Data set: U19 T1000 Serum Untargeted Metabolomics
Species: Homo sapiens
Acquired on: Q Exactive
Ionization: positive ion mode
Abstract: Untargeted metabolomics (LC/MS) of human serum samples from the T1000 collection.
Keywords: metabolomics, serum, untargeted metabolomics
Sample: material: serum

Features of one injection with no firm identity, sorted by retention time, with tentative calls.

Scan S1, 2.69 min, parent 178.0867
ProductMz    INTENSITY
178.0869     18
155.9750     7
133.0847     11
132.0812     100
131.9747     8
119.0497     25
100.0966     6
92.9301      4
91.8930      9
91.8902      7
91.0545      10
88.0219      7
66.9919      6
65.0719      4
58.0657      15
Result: C10H12NO2+; most likely C10H11NO2 as [M+H]+. No structure assigned. A better scan would help confirm this. Confidence 0.81.
Peaks: 58.0657 = C3H8N+; 91.0545 = C7H7+; 119.0497 = C8H7O+; 132.0812 = C9H10N+; 178.0869 = C10H12NO2+ precursor
Possible structures for C10H11NO2 [M+H]+ (probability): 1,2,3,4-Tetrahydroisoquinoline-3-carboxylic acid, O=C(O)C1Cc2ccccc2CN1 33%; [(3S)-1,2,3,4-tetrahydroisoquinolin-3-yl] formate, O=COC1Cc2ccccc2CN1 3%; something else 64%

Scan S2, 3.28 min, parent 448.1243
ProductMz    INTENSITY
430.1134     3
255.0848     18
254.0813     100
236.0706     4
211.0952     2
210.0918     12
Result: [M+H]+ of C21H21NO10; a weak lead is Cc1c(Nc2ccccc2C(=O)OC2OC(C(=O)O)C(O)C(O)C2O)cccc1C(=O)O or something close to it. Class: Organooxygen compounds. Confidence 0.54.
Peaks: 210.0918 = C14H12NO+; 254.0813 = C15H12NO3+
Possible structures for C21H21NO10 [M+H]+ (probability): Cc1c(Nc2ccccc2C(=O)OC2OC(C(=O)O)C(O)C(O)C2O)cccc1C(=O)O 54%; something else 46%

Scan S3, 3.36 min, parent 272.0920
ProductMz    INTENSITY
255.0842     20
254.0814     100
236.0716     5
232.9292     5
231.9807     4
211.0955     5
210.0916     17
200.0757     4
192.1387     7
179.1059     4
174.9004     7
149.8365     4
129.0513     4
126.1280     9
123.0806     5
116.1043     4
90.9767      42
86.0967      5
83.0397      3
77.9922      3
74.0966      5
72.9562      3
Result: C15H14NO4+; most likely C15H13NO4 as [M+H]+. No structure assigned. Confidence 0.75.
Peaks: 210.0916 = C14H12NO+; 236.0716 = C15H10NO2+; 254.0814 = C15H12NO3+
